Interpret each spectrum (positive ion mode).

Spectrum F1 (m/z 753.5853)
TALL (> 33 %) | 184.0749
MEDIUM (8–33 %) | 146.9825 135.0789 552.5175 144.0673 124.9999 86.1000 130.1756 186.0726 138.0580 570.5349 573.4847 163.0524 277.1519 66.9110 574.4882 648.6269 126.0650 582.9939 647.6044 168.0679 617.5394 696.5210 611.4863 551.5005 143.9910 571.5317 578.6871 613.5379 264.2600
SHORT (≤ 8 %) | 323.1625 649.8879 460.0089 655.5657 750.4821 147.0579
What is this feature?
Tentative composition C41H83N2NaO6P+. This ion alone may not settle the call. RT = 540 s.
Fragment ions: m/z 135.0789 C7H12NaO+; m/z 146.9825 C2H5NaO4P+; m/z 552.5175 C38H66NO+; m/z 648.6269 C40H83NNaO3+

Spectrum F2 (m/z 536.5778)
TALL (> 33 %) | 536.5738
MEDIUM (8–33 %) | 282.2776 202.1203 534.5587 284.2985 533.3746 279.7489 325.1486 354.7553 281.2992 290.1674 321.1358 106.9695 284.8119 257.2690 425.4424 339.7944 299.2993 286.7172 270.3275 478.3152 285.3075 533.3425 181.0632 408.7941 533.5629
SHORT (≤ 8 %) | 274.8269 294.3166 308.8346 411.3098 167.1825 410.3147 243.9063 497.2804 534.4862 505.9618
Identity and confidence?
Tentative composition C36H74NO+. RT = 556 s

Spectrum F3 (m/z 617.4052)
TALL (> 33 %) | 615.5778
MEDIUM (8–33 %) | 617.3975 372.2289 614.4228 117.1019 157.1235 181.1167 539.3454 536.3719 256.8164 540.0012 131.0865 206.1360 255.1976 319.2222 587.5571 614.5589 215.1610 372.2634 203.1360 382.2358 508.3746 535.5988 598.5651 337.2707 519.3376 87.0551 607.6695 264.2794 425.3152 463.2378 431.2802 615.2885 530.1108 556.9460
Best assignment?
Low-mass fragments fit 157.1235 C9H17O2+, 131.0865 C10H11+, 117.1019 C5H13N2O+, 87.0551 C3H7N2O+. RT = 592 s

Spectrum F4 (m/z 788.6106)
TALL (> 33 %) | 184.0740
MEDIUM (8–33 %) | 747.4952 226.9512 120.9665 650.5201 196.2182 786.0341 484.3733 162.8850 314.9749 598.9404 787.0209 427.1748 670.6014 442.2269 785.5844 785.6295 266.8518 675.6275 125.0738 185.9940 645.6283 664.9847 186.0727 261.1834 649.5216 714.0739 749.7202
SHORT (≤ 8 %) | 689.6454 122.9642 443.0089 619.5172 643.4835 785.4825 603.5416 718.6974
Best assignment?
A weak lead: PC 36:1, C44H86NO8P, [M+H]+. A better scan would help confirm this. RT = 765 s.
Fragment ions: m/z 184.0740 C5H15NO4P+; m/z 185.9940 C6H5NO4P+; m/z 261.1834 C17H25O2+; m/z 484.3733 C24H55NO6P+; m/z 649.5216 C36H74O7P+

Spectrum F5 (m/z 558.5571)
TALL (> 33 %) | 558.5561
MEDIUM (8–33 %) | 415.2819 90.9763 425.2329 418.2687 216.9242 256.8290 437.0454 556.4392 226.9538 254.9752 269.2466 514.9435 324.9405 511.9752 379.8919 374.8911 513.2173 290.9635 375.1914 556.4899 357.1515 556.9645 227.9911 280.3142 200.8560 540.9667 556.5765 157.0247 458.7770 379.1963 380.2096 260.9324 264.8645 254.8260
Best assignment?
Tentative composition C36H73NNaO+. This ion alone may not settle the call. Much of the strong signal is not assigned to this ion. RT = 769 s

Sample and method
Instrument: maXis
Study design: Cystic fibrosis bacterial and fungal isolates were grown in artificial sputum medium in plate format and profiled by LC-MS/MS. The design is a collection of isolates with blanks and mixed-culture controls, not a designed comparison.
Run type: blank
Study: CF Strains ASM Media
